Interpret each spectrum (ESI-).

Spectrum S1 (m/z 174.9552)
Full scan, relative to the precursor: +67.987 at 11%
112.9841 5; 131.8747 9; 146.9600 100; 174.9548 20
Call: Likely inorganic or metal-containing ion. Retention time: 1609 s. Energy setting: 21.5.

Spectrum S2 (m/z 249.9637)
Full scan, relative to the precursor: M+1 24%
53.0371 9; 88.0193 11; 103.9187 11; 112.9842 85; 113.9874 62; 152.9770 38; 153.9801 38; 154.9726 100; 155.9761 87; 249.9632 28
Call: Likely inorganic or metal-containing ion. Retention time: 1610 s. Energy setting: 21.5.

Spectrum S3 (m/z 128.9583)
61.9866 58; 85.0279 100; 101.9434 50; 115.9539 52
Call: Likely inorganic or metal-containing ion. The spectrum may be mixed. Retention time: 1610 s. Energy setting: 21.5.

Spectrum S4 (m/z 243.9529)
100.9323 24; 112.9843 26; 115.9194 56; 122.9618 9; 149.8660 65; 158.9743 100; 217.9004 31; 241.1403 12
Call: Likely inorganic or metal-containing ion. Retention time: 1610 s. Energy setting: 21.5.

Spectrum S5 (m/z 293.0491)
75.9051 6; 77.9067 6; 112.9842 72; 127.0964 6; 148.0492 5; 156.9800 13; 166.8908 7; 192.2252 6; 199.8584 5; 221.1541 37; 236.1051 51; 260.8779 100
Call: Likely inorganic or metal-containing ion. The spectrum may be mixed. Retention time: 1610 s. Energy setting: 21.5.

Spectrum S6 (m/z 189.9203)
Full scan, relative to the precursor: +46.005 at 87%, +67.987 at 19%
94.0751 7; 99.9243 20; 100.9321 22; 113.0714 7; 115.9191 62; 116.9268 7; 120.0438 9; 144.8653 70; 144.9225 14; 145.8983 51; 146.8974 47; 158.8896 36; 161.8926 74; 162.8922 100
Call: Likely inorganic or metal-containing ion. Retention time: 1610 s. Energy setting: 21.5.

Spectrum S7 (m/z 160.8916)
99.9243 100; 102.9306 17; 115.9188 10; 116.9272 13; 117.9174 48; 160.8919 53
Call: Likely inorganic or metal-containing ion. The spectrum may be mixed. Retention time: 1610 s. Energy setting: 21.5.

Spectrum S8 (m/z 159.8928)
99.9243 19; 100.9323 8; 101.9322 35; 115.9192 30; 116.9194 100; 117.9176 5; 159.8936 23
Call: Likely inorganic or metal-containing ion. The spectrum may be mixed. Retention time: 1610 s. Energy setting: 21.5.

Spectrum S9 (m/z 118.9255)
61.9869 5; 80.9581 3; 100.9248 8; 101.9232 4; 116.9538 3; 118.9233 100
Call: Likely inorganic or metal-containing ion. The spectrum may be mixed. Retention time: 1611 s. Energy setting: 21.5.

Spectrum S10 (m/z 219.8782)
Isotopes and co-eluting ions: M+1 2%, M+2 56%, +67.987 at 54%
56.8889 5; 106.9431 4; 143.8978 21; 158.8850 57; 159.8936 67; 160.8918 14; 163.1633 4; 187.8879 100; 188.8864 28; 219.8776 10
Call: Likely inorganic or metal-containing ion. Retention time: 1611 s. Energy setting: 21.5.

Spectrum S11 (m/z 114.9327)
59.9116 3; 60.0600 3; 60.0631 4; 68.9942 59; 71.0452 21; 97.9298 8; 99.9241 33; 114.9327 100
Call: Likely inorganic or metal-containing ion. A better scan would help confirm this. The spectrum may be mixed. Retention time: 1611 s. Energy setting: 21.5.

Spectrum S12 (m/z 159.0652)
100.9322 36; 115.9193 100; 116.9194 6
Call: Likely inorganic or metal-containing ion. The spectrum may be mixed. Retention time: 1611 s. Energy setting: 21.5.

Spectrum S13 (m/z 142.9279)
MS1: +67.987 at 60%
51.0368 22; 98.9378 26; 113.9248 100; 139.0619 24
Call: Likely inorganic or metal-containing ion. Retention time: 1612 s. Energy setting: 21.5.

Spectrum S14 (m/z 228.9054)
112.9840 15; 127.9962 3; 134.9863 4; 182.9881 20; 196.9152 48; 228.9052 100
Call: Likely inorganic or metal-containing ion. Retention time: 1613 s. Energy setting: 21.5.

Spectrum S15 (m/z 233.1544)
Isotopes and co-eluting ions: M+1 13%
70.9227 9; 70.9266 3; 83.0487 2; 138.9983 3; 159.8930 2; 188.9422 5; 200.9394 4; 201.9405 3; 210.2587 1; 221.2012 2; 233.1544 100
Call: Likely inorganic or metal-containing ion. A better scan would help confirm this. Retention time: 1613 s. Energy setting: 21.5.

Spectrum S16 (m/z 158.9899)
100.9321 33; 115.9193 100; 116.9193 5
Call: Likely inorganic or metal-containing ion. The spectrum may be mixed. Retention time: 1613 s. Energy setting: 21.5.

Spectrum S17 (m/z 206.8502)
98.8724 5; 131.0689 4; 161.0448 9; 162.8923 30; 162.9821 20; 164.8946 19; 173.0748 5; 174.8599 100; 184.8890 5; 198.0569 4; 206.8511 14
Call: Likely inorganic or metal-containing ion. The spectrum may be mixed. Retention time: 1613 s. Energy setting: 21.5.

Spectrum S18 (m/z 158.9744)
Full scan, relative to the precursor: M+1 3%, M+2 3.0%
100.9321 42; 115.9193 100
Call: Likely inorganic or metal-containing ion. Retention time: 1614 s. Energy setting: 21.5.

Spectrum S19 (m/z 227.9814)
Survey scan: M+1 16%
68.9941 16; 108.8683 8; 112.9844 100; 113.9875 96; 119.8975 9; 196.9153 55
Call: Likely inorganic or metal-containing ion. Retention time: 1614 s. Energy setting: 21.5.

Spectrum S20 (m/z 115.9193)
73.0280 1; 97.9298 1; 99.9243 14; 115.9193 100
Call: Likely inorganic or metal-containing ion. A better scan would help confirm this. Retention time: 1614 s. Energy setting: 21.5.

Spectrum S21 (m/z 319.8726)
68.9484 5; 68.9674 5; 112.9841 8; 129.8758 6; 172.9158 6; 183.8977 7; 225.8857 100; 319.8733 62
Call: Likely inorganic or metal-containing ion. Retention time: 1615 s. Energy setting: 21.5.

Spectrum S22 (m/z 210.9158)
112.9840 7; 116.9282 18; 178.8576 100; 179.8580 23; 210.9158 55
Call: Likely inorganic or metal-containing ion. The spectrum may be mixed. Retention time: 1616 s. Energy setting: 21.5.

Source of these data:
Sample origin: Solanum lycopersicum
Instrument: Thermo Q Exactive Plus Orbitrap
Preparation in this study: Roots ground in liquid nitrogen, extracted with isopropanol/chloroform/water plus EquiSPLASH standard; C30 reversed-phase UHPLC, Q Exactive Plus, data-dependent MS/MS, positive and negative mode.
Material: roots
Strain: Moneymaker
Treatment: hypoxia (48 h waterlogging)
Method: C30 reversed phase, negative mode
Extract: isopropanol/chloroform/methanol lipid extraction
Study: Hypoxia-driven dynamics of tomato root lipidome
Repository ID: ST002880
